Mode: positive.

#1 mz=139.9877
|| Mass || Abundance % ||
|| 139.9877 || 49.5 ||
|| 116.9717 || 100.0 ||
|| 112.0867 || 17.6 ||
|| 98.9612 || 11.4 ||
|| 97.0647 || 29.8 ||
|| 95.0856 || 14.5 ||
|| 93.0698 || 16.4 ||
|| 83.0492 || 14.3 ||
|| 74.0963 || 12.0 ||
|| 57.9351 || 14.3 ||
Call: No formula scored well. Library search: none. It comes off at 472 s.

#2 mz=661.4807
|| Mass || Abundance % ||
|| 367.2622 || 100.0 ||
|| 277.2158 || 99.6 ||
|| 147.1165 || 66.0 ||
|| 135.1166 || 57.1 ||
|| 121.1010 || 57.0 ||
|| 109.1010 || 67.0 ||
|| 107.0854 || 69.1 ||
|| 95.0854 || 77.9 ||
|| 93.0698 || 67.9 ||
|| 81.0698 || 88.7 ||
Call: Candidate ion formulas, none certain: C43H65O5+ (100% of fragment height); C35H69N2O7S+ (100% of fragment height). The first would be C43H64O5 as [M+H]+. Assuming C43H65O5+: fragment formulas: 367.2622 C25H35O2+, 277.2158 C18H29O2+, 147.1165 C11H15+, 135.1166 C10H15+, 109.1010 C8H13+, 107.0854 C8H11+, 95.0854 C7H11+, 93.0698 C7H9+, 81.0698 C6H9+. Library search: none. It comes off at 467 s.

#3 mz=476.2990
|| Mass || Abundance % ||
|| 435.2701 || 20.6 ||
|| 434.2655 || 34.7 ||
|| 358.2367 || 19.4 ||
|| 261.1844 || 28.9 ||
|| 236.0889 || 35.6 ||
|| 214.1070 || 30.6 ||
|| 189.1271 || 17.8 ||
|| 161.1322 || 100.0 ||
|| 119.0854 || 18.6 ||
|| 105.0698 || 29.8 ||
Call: Tentative composition C27H42NO6+. This scan alone may not settle the call. Estimated probability 0.66. It comes off at 485 s.
Annotated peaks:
434.2655 C25H38O6+•
358.2367 C22H32NO3+
261.1844 C17H25O2+
214.1070 C10H16NO4+
189.1271 C13H17O+
161.1322 C12H17+
119.0854 C9H11+
105.0698 C8H9+

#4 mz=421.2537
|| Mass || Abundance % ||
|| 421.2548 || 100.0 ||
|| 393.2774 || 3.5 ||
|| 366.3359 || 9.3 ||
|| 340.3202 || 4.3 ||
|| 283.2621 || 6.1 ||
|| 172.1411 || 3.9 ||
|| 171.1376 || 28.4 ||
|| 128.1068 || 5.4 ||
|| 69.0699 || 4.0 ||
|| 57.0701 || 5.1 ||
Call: Small ions: 171.1376 C10H19O2+, 128.1068 C7H14NO+, 69.0699 C5H9+, 57.0701 C4H9+. No formula scored well. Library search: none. It comes off at 488 s.

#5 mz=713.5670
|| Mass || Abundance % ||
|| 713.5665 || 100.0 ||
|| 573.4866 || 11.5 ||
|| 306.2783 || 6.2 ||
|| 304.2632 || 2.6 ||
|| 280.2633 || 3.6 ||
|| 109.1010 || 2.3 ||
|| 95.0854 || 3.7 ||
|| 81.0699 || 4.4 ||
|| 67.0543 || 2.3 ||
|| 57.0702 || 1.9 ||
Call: Small ions: 109.1010 C8H13+, 95.0854 C7H11+, 81.0699 C6H9+, 67.0543 C5H7+, 57.0702 C4H9+. Candidate ion formulas, none certain: C40H77N2O8+ (100% of fragment height). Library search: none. It comes off at 477 s.

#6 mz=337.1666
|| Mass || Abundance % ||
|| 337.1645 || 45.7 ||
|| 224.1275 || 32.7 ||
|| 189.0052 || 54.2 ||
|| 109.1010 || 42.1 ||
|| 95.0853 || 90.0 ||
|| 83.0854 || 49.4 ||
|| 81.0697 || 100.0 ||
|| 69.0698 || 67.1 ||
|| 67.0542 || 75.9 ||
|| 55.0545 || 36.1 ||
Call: Small ions: 109.1010 C8H13+, 95.0853 C7H11+, 83.0854 C6H11+, 81.0697 C6H9+, 69.0698 C5H9+, 67.0542 C5H7+, 55.0545 C4H7+. No formula scored well. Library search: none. It comes off at 485 s.

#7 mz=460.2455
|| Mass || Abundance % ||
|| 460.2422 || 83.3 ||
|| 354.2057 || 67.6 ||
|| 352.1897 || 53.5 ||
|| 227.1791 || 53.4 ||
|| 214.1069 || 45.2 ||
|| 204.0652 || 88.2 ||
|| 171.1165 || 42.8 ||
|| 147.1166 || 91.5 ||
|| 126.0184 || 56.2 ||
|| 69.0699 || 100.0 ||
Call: Small ions: 171.1165 C13H15+, 147.1166 C11H15+, 126.0184 C5H4NO3+, 69.0699 C5H9+. Candidate ion formulas, none certain: C22H39NO7P+ (100% of fragment height). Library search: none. It comes off at 468 s.

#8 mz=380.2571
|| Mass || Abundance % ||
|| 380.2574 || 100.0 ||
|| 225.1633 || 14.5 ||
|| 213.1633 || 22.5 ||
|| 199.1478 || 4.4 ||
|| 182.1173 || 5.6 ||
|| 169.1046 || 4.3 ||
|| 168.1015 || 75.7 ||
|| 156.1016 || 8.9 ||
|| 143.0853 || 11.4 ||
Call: Candidate ion formulas, none certain: C25H34NO2+ (90% of fragment height). The first would be C25H33NO2 as [M+H]+. Assuming C25H34NO2+: main product ions: 225.1633 C17H21+, 213.1633 C16H21+, 199.1478 C15H19+, 182.1173 C10H16NO2+, 168.1015 C9H14NO2+, 156.1016 C8H14NO2+, 143.0853 C11H11+. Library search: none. It comes off at 478 s.

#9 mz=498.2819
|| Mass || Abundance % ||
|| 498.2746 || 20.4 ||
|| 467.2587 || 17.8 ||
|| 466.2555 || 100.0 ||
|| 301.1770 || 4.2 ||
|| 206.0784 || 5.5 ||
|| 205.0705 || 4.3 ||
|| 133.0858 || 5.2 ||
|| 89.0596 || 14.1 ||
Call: Likely formula C27H41NO6 ([M+Na]+, ion C27H41NNaO6+). Estimated probability 0.88. It comes off at 484 s.
Annotated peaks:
466.2555 C26H37NNaO5+ (loss of CH4O)
301.1770 C17H26NaO3+
206.0784 C9H13NNaO3+
205.0705 C8H13O6+

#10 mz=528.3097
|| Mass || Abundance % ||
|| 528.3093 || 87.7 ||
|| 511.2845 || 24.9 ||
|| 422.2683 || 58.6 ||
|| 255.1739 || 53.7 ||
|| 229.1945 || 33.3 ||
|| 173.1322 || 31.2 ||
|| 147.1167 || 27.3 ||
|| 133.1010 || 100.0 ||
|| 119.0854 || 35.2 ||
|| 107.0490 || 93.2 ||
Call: Likely formula C34H41NO4 ([M+H]+, ion C34H42NO4+). Estimated probability 0.82. It comes off at 470 s.
Annotated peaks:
528.3093 C34H42NO4+ precursor
511.2845 C34H39O4+ (loss of NH3)
422.2683 C27H36NO3+
255.1739 C18H23O+
229.1945 C17H25+
173.1322 C13H17+
147.1167 C11H15+
133.1010 C10H13+
119.0854 C9H11+
107.0490 C7H7O+

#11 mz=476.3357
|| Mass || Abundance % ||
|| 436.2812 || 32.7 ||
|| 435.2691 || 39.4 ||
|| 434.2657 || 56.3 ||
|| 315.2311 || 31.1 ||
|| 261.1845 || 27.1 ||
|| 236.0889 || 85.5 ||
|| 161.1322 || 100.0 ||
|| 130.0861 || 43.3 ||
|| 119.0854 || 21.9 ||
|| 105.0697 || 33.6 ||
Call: Tentative composition C28H46NO5+. Estimated probability 0.77. It comes off at 480 s.
Annotated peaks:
315.2311 C21H31O2+
261.1845 C17H25O2+
161.1322 C12H17+
130.0861 C6H12NO2+
119.0854 C9H11+
105.0697 C8H9+

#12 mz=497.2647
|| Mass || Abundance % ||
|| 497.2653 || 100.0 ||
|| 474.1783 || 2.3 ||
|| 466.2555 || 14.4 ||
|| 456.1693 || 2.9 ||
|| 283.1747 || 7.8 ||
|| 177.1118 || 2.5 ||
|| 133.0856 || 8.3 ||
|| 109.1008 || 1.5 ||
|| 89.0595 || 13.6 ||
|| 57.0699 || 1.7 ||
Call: Tentative composition C28H42KO5+. Another ion of the same compound would help confirm this. Estimated probability 0.69. It comes off at 479 s.
Annotated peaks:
497.2653 C28H42KO5+ precursor
109.1008 C8H13+
57.0699 C4H9+

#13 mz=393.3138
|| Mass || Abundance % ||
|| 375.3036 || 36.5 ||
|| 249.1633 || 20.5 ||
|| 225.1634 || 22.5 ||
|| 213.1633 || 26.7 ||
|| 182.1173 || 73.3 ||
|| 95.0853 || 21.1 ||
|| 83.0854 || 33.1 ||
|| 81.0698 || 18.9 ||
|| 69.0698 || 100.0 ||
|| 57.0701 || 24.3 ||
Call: Precursor loses H2O to 375.3036. Small ions: 95.0853 C7H11+, 83.0854 C6H11+, 81.0698 C6H9+, 69.0698 C5H9+, 57.0701 C4H9+. Candidate ion formulas, none certain: C20H45N2O3S+ (91% of fragment height). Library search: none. It comes off at 484 s.

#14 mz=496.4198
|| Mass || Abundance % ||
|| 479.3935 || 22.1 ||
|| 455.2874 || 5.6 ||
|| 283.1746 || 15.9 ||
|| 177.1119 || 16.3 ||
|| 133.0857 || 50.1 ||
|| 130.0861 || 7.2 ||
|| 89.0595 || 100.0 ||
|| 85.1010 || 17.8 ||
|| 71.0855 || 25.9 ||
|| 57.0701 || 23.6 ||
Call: [M+NH4]+ of C26H54O7; a weak lead is 3,6,9,12,15,18-Hexaoxadotriacontan-1-ol, CCCCCCCCCCCCCCOCCOCCOCCOCCOCCOCCO or something close to it. Likely class: Organooxygen compounds. Estimated probability 0.57. It comes off at 484 s.
Annotated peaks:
479.3935 C26H55O7+ (loss of NH3)
283.1746 C12H27O7+
85.1010 C6H13+
71.0855 C5H11+
57.0701 C4H9+
Candidates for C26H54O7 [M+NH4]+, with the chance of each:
3,6,9,12,15,18-Hexaoxadotriacontan-1-ol, CCCCCCCCCCCCCCOCCOCCOCCOCCOCCOCCO: 0.57
none of these: 0.43

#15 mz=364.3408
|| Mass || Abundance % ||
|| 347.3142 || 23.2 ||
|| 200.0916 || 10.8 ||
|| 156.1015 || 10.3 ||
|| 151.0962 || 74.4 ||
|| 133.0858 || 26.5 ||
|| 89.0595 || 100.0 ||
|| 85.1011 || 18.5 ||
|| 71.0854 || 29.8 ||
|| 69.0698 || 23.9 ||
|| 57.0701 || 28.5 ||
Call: [M+NH4]+ of C20H42O4; a weak lead is 2-[2-(2-tetradecoxyethoxy)ethoxy]ethanol, CCCCCCCCCCCCCCOCCOCCOCCO or something close to it. Likely class: Organooxygen compounds. Estimated probability 0.60. It comes off at 489 s.
Annotated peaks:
347.3142 C20H43O4+ (loss of NH3)
151.0962 C6H15O4+
85.1011 C6H13+
71.0854 C5H11+
69.0698 C5H9+
57.0701 C4H9+
Candidates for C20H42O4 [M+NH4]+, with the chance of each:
2-[2-(2-tetradecoxyethoxy)ethoxy]ethanol, CCCCCCCCCCCCCCOCCOCCOCCO: 0.60
none of these: 0.40

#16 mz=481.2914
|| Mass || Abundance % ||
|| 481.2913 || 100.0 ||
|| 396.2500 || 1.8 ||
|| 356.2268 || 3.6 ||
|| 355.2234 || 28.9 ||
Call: Likely formula C28H42O5 ([M+Na]+, ion C28H42NaO5+). Likely class: Prenol lipids. Estimated probability 0.84. It comes off at 486 s.
Annotated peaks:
481.2913 C28H42NaO5+ precursor
355.2234 C21H32NaO3+
Candidates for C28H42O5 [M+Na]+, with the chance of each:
Chaxine B, CC(C)C(C)C=CC(C)C1CCC2C(=CC(=O)OC3(C)CCC(O)CC3=O)C(=O)CCC21C: 0.30
CC(C)C(C)C=CC(C)C1CCC2C(=CC(=O)OC3CCC(C)(O)C(=O)C3)C(=O)CCC21C: 0.05
none of these: 0.65

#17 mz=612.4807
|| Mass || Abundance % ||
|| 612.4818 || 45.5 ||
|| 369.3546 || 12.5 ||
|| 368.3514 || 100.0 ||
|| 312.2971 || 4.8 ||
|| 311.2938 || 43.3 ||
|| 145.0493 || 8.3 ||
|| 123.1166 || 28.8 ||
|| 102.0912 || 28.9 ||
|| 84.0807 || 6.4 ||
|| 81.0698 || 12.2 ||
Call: Tentative composition C35H66NO7+. Estimated probability 0.62. It comes off at 488 s.
Annotated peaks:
612.4818 C35H66NO7+ precursor
368.3514 C23H46NO2+
311.2938 C20H39O2+
145.0493 C6H9O4+
123.1166 C9H15+
102.0912 C5H12NO+
84.0807 C5H10N+
81.0698 C6H9+
Candidates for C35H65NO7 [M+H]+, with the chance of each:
CCCCCCCCCCCCCCCCCC(=O)OCCN1C(C)(C)CC(OC(=O)CCC(=O)OCCO)CC1(C)C (in silico): 0.20
none of these: 0.80

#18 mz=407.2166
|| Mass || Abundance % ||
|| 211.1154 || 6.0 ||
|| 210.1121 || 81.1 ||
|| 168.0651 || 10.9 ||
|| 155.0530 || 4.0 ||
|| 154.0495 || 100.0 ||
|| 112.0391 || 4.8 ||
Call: Candidate ion formulas, none certain: C21H31N2O6+ (85% of fragment height). The first would be C21H30N2O6 as [M+H]+. Assuming C21H31N2O6+: peaks explained: 210.1121 C11H16NO3+, 168.0651 C8H10NO3+, 154.0495 C7H8NO3+, 112.0391 C5H6NO2+. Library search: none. It comes off at 467 s.

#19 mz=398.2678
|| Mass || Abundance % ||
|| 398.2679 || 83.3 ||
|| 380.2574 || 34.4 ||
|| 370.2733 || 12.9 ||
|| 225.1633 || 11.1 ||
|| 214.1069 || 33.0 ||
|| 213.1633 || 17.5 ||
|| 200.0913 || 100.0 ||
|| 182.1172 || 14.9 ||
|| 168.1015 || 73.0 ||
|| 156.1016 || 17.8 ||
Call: Tentative composition C25H36NO3+. Estimated probability 0.59. It comes off at 485 s.
Annotated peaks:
398.2679 C25H36NO3+ precursor
380.2574 C25H34NO2+ (loss of H2O)
370.2733 C24H36NO2+ (loss of CO)
225.1633 C17H21+
213.1633 C16H21+
182.1172 C10H16NO2+
168.1015 C9H14NO2+
156.1016 C8H14NO2+
Candidates, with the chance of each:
CC1CC(C)C2C(C=CC(C3(C)OC3C)C2C(=O)C2=C(O)C(C(C)C)N(C)C2=O)C1 as [M+H-H2O]+: 0.14
CC=C(C)C1C(C)=CC2C=CCC(C)C2C1C(O)=C1C(=O)C(C(C)C)N(C)C1=O as [M+H]+ (in silico): 0.04
none of these: 0.82

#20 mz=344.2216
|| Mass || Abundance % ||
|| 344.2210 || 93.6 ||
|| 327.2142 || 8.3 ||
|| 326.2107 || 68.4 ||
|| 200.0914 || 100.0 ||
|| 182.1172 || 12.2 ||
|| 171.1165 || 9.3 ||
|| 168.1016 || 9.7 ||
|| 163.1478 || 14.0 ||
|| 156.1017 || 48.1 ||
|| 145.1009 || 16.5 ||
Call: Likely formula C21H29NO3 ([M+H]+, ion C21H30NO3+). Estimated probability 0.77. It comes off at 477 s.
Annotated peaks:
344.2210 C21H30NO3+ precursor
326.2107 C21H28NO2+ (loss of H2O)
182.1172 C10H16NO2+
171.1165 C13H15+
168.1016 C9H14NO2+
163.1478 C12H19+
156.1017 C8H14NO2+
145.1009 C11H13+

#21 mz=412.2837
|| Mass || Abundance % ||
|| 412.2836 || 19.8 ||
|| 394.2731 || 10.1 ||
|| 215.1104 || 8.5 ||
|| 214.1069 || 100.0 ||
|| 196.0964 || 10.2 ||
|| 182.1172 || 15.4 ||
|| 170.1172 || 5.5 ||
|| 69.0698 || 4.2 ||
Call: Composition C26H38NO3+; not identified further. Much of the strong signal is not assigned to this ion. It comes off at 481 s.

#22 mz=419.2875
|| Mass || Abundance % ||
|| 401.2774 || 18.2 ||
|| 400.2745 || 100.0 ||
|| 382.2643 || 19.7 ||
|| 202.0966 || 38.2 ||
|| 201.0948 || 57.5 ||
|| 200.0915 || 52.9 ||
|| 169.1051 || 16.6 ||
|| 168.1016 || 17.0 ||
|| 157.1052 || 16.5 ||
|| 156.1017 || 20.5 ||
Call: Small ions: 156.1017 C8H14NO2+. No formula scored well. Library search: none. It comes off at 478 s.

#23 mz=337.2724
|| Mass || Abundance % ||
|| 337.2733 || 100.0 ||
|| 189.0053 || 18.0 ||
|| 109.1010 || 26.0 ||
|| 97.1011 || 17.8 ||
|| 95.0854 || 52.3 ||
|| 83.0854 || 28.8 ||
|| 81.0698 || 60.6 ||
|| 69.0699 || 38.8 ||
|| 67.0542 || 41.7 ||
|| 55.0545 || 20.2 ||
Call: Tentatively the lipid MG 18:2 (C21H38O4, [M+H-H2O]+). Estimated probability 0.69. It comes off at 486 s.
Annotated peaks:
337.2733 C21H37O3+ precursor
109.1010 C8H13+
97.1011 C7H13+
95.0854 C7H11+
83.0854 C6H11+
81.0698 C6H9+
69.0699 C5H9+
67.0542 C5H7+
55.0545 C4H7+

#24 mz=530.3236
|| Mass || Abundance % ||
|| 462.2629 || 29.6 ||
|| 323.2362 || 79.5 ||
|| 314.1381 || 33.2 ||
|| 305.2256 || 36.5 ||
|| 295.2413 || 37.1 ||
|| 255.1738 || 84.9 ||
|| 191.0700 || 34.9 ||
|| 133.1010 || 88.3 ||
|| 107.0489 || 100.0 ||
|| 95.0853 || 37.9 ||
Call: Likely formula C34H43NO4 ([M+H]+, ion C34H44NO4+). Estimated probability 0.80. It comes off at 467 s.
Annotated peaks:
462.2629 C29H36NO4+ (loss of C5H8)
323.2362 C23H31O+
314.1381 C18H20NO4+
305.2256 C23H29+
295.2413 C22H31+
255.1738 C18H23O+
191.0700 C11H11O3+
133.1010 C10H13+
107.0489 C7H7O+
95.0853 C7H11+

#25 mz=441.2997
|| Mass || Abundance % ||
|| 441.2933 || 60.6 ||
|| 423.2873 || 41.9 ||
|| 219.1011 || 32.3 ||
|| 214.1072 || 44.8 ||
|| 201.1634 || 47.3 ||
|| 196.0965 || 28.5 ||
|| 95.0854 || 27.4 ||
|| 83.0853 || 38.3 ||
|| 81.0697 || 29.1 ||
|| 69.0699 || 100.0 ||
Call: Small ions: 95.0854 C7H11+, 83.0853 C6H11+, 81.0697 C6H9+, 69.0699 C5H9+. No formula scored well. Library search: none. It comes off at 470 s.

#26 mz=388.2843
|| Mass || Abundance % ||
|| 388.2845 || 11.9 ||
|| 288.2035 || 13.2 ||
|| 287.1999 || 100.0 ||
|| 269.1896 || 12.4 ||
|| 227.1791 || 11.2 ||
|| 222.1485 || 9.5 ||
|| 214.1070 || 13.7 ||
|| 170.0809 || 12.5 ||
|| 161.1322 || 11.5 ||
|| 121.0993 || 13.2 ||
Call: Small ions: 170.0809 C8H12NO3+, 161.1322 C12H17+. Candidate ion formulas, none certain: C24H38NO3+ (64% of fragment height). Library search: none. It comes off at 479 s.

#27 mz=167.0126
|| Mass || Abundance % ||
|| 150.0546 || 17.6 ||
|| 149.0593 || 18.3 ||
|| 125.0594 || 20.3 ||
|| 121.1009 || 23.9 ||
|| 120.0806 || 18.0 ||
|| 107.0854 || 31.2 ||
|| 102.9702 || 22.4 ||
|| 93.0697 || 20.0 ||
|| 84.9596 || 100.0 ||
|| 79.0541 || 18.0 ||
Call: No formula scored well. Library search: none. It comes off at 471 s.

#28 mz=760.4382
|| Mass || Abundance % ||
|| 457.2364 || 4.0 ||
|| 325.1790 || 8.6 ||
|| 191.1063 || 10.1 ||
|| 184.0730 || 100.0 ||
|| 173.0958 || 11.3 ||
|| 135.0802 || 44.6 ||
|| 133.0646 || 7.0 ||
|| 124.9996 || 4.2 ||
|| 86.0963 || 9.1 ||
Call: Small ions: 135.0802 C9H11O+, 86.0963 C5H12N+. No formula scored well. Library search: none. It comes off at 472 s.

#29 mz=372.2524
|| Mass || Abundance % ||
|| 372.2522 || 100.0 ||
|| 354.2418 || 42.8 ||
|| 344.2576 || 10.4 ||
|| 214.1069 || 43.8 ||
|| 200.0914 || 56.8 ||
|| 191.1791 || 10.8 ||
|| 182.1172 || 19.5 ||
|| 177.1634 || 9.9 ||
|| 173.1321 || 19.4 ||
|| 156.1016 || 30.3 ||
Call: Likely formula C23H33NO3 ([M+H]+, ion C23H34NO3+). This scan alone may not settle the call. Estimated probability 0.87. It comes off at 482 s.
Annotated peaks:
372.2522 C23H34NO3+ precursor
354.2418 C23H32NO2+ (loss of H2O)
344.2576 C22H34NO2+ (loss of CO)
191.1791 C14H23+
182.1172 C10H16NO2+
177.1634 C13H21+
173.1321 C13H17+
156.1016 C8H14NO2+

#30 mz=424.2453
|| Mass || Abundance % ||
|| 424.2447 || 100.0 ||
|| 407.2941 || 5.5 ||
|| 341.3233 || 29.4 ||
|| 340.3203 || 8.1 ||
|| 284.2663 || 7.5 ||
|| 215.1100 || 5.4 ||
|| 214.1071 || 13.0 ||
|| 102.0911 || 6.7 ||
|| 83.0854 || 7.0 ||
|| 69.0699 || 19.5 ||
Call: Likely formula C24H35NO4 ([M+Na]+, ion C24H35NNaO4+). Another ion of the same compound would help confirm this. Estimated probability 0.79. It comes off at 473 s.
Annotated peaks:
424.2447 C24H35NNaO4+ precursor
214.1071 C10H16NO4+
102.0911 C5H12NO+
83.0854 C6H11+
69.0699 C5H9+

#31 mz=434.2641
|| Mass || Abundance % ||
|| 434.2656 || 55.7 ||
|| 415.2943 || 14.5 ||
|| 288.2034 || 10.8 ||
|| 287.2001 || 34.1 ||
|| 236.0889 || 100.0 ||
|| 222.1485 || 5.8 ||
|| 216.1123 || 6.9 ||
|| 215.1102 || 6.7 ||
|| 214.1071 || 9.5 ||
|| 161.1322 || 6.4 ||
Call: Tentative composition C26H37NNaO3+. Another ion of the same compound would help confirm this. Much of the strong signal is not assigned to this ion. It comes off at 480 s.

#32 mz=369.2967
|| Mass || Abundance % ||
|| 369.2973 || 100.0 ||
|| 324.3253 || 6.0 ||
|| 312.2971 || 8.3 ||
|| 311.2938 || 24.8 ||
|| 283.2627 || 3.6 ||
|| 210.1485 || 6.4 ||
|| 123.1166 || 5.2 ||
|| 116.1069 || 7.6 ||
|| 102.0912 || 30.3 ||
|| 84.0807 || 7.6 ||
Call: Small ions: 123.1166 C9H15+, 116.1069 C6H14NO+, 102.0912 C5H12NO+, 84.0807 C5H10N+. No formula scored well. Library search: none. It comes off at 487 s.

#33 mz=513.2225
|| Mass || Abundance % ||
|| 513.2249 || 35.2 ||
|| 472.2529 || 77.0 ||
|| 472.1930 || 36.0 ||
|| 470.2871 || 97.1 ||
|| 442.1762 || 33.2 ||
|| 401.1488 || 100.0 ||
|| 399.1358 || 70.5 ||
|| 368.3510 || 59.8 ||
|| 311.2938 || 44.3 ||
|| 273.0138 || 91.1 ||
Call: No formula scored well. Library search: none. It comes off at 478 s.

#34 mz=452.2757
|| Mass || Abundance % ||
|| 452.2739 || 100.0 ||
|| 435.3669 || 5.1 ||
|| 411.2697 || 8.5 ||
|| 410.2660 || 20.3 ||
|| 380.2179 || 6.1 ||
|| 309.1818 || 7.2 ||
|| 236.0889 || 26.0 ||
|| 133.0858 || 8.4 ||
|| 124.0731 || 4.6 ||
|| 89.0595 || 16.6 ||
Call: Likely formula C26H39NO4 ([M+Na]+, ion C26H39NNaO4+). Estimated probability 0.76. It comes off at 486 s.
Annotated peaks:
452.2739 C26H39NNaO4+ precursor
410.2660 C24H37NNaO3+ (loss of C2H2O)
380.2179 C22H31NNaO3+ (loss of C4H8O)
309.1818 C19H26NaO2+
236.0889 C10H15NNaO4+
124.0731 C5H11NNaO+

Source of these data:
Source: Alternaria
Mass spectrometer: Q Exactive
Extract: ethyl acetate
Method: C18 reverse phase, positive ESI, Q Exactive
Material: fungal culture extract
Time: 3 weeks
Project: Chemical and Genetic Fungal Diversity
